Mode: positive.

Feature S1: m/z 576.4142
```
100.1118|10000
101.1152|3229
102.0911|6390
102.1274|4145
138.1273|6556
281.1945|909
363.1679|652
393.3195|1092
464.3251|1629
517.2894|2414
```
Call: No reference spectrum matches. Formula: undetermined. By mass alone: 138.1273 C9H16N+, 102.1274 C6H16N+, 100.1118 C6H14N+. Retention 1218 s.

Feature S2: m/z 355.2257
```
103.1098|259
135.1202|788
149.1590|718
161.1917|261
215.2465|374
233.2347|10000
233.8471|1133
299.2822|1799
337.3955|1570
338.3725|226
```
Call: Composition C23H31O3+; not identified further. This scan alone may not settle the call. Much of the strong signal is not assigned to this ion. Retention 1237 s.

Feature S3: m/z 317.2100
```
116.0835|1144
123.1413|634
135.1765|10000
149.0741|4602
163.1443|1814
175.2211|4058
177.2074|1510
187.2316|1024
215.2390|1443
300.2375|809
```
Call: Composition C20H29O3+; not identified further. This scan alone may not settle the call. Much of the strong signal is not assigned to this ion. Retention 1237 s.

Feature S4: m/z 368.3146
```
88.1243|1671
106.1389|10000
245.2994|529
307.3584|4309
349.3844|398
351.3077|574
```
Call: Composition C22H42NO3+; not identified further. This scan alone may not settle the call. Much of the strong signal is not assigned to this ion. Retention 1241 s.

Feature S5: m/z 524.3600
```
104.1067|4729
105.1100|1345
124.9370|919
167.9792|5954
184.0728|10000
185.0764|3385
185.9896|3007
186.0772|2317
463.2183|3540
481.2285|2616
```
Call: Tentative composition C26H53NO7P+. What was isolated is the M+2 isotope of that ion. Retention 1242 s.

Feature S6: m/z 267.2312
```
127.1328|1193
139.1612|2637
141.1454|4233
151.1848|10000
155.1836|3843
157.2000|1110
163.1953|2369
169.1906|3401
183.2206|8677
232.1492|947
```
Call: Composition C17H31O2+; not identified further. This scan alone may not settle the call. Much of the strong signal is not assigned to this ion. Retention 1243 s.

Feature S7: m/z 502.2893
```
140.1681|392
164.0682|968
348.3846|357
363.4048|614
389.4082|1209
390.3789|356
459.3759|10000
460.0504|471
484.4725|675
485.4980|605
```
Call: Composition C23H46NNaO7P+; not identified further. This scan alone may not settle the call. Much of the strong signal is not assigned to this ion. Retention 1247 s.

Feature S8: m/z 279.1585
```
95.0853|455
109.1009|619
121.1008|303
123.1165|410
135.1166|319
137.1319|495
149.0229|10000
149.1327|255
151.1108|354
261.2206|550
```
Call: Likely formula C16H22O4 ([M+H]+, ion C16H23O4+). Likely class: Benzene and substituted derivatives. Retention 1248 s.
Peaks: 149.0229: C8H5O3+; 137.1319: C10H17+; 123.1165: C9H15+; 109.1009: C8H13+; 95.0853: C7H11+
Ranked candidates for C16H22O4 [M+H]+: Dibutyl phthalate, CCCCOC(=O)c1ccccc1C(=O)OCCCC, p=0.30; Diisobutyl phthalate, CC(C)COC(=O)c1ccccc1C(=O)OCC(C)C, p=0.07; MEHP, CCCCC(CC)COC(=O)c1ccccc1C(=O)O, p=0.05; something else, p=0.58

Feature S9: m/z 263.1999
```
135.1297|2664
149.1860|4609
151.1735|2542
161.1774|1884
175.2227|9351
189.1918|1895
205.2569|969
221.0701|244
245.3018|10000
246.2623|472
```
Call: Composition C17H27O2+; not identified further. This scan alone may not settle the call. Much of the strong signal is not assigned to this ion. Retention 1254 s.

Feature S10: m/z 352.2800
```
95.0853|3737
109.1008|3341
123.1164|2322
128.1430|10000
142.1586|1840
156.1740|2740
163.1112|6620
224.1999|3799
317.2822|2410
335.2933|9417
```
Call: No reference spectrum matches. Formula: undetermined. By mass alone: 156.1740 C10H22N+, 142.1586 C9H20N+, 128.1430 C8H18N+, 123.1164 C9H15+, 109.1008 C8H13+, 95.0853 C7H11+. Retention 1258 s.

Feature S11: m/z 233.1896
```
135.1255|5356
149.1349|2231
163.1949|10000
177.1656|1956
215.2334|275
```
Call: Composition C16H25O+; not identified further. This scan alone may not settle the call. Much of the strong signal is not assigned to this ion. Retention 1266 s.

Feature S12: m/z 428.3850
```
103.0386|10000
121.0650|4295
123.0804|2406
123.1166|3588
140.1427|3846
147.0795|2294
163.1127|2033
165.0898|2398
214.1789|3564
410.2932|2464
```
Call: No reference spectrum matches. Formula: undetermined. By mass alone: 140.1427 C9H18N+, 123.1166 C9H15+, 121.0650 C8H9O+, 103.0386 C4H7O3+. Retention 1267 s.

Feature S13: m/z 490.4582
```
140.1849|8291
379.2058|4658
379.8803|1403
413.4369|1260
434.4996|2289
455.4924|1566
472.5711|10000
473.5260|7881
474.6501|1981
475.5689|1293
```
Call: Composition C28H56N7+; not identified further. This scan alone may not settle the call. Much of the strong signal is not assigned to this ion. Retention 1269 s.

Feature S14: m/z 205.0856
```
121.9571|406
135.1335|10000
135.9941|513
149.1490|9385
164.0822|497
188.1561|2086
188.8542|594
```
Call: Tentative composition C12H13O3+. This scan alone may not settle the call. Much of the strong signal is not assigned to this ion. Retention 1269 s.

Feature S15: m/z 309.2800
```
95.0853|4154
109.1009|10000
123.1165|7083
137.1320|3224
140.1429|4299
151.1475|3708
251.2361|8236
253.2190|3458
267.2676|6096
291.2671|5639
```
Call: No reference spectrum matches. Formula: undetermined. Precursor loses C4H8 to 253.2190. By mass alone: 151.1475 C11H19+, 137.1320 C10H17+, 123.1165 C9H15+, 109.1009 C8H13+, 95.0853 C7H11+. Retention 1272 s.

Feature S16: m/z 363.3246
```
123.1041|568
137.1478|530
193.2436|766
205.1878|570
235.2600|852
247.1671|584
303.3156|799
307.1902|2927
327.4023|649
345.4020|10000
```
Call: Tentative composition C24H43O2+. This scan alone may not settle the call. Much of the strong signal is not assigned to this ion. Retention 1276 s.

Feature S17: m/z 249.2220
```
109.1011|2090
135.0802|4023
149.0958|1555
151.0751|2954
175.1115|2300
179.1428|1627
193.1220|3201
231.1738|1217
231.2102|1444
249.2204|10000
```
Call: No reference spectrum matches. Formula: undetermined. By mass alone: 109.1011 C8H13+. Retention 1284 s.

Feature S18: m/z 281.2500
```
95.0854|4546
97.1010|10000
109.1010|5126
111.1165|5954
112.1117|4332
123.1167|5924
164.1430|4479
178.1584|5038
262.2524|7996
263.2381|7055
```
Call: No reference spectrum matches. Formula: undetermined. Retention 1285 s.

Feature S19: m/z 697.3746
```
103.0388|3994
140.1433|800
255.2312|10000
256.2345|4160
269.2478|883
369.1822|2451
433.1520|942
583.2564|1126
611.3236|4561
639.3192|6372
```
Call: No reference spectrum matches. Formula: undetermined. By mass alone: 140.1433 C9H18N+, 103.0388 C4H7O3+. Retention 1288 s.

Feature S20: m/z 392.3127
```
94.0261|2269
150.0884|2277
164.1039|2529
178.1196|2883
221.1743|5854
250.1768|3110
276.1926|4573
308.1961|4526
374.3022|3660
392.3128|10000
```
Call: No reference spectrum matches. Formula: undetermined. Precursor loses H2O to 374.3022. Retention 1293 s.

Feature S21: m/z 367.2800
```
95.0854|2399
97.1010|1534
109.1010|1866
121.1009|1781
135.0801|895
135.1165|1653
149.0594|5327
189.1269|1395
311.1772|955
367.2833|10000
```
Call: Tentative composition C22H39O4+. Retention 1294 s.
Peaks: 367.2833: precursor; 189.1269: C13H17O+; 149.0594: C9H9O2+; 135.1165: C10H15+; 135.0801: C9H11O+; 121.1009: C9H13+; 109.1010: C8H13+; 97.1010: C7H13+; 95.0854: C7H11+

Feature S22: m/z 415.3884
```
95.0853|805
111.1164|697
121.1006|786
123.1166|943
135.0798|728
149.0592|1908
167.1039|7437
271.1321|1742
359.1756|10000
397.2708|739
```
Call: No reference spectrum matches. Formula: undetermined. By mass alone: 123.1166 C9H15+, 121.1006 C9H13+, 111.1164 C8H15+, 95.0853 C7H11+. Retention 1294 s.

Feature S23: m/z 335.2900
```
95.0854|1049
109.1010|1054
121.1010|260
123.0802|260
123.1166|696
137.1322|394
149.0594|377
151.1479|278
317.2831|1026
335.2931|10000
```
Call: Tentative composition C22H39O2+. Retention 1301 s.
Peaks: 335.2931: precursor; 317.2831: C22H37O+ (H2O lost); 151.1479: C11H19+; 137.1322: C10H17+; 123.1166: C9H15+; 123.0802: C8H11O+; 121.1010: C9H13+; 109.1010: C8H13+; 95.0854: C7H11+

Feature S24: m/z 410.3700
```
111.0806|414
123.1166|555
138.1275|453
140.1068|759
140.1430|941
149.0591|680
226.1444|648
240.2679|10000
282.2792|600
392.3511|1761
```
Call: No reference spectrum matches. Formula: undetermined. By mass alone: 140.1430 C9H18N+, 123.1166 C9H15+. Retention 1305 s.

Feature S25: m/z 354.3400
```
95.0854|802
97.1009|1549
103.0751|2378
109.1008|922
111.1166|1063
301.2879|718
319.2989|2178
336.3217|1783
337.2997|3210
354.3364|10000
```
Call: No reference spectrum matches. Formula: undetermined. By mass alone: 111.1166 C8H15+, 109.1008 C8H13+, 97.1009 C7H13+, 95.0854 C7H11+. Retention 1307 s.

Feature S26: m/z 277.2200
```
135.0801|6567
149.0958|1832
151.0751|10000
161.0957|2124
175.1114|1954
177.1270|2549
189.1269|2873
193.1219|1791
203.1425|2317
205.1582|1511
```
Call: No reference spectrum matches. Formula: undetermined. Retention 1307 s.

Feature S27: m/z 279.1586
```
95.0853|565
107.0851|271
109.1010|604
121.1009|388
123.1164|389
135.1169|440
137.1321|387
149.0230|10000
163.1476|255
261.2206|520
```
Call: Likely formula C16H22O4 ([M+H]+, ion C16H23O4+). Likely class: Benzene and substituted derivatives. Retention 1309 s.
Peaks: 149.0230: C8H5O3+; 135.1169: C10H15+; 109.1010: C8H13+; 95.0853: C7H11+
Ranked candidates for C16H22O4 [M+H]+: Dibutyl phthalate, CCCCOC(=O)c1ccccc1C(=O)OCCCC, p=0.30; Diisobutyl phthalate, CC(C)COC(=O)c1ccccc1C(=O)OCC(C)C, p=0.07; MEHP, CCCCC(CC)COC(=O)c1ccccc1C(=O)O, p=0.05; something else, p=0.58

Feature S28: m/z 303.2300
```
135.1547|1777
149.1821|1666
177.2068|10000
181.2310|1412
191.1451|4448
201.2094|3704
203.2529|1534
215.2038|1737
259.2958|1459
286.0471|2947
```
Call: Tentative composition C20H31O2+. This scan alone may not settle the call. Much of the strong signal is not assigned to this ion. Retention 1316 s.

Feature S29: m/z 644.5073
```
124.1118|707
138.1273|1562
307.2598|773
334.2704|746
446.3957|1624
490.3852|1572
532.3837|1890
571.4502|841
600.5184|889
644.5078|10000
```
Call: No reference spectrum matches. Formula: undetermined. Precursor loses CO2 to 600.5184. By mass alone: 138.1273 C9H16N+, 124.1118 C8H14N+. Retention 1316 s.

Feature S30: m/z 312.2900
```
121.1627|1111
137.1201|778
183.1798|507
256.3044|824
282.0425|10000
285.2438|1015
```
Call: Composition C19H38NO2+; not identified further. This scan alone may not settle the call. Much of the strong signal is not assigned to this ion. Retention 1317 s.

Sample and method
Organism: Homo sapiens
Mass spectrometer: LTQ Orbitrap Velos
Preparation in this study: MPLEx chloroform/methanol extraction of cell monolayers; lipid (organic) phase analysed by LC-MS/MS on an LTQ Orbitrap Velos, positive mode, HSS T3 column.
Run details: time: 24 h; treatment: icMERS-CoV infection; material: primary human airway epithelial cells; method: lipidomics LC-MS/MS positive mode, HSS T3 column, LTQ Orbitrap Velos
Title: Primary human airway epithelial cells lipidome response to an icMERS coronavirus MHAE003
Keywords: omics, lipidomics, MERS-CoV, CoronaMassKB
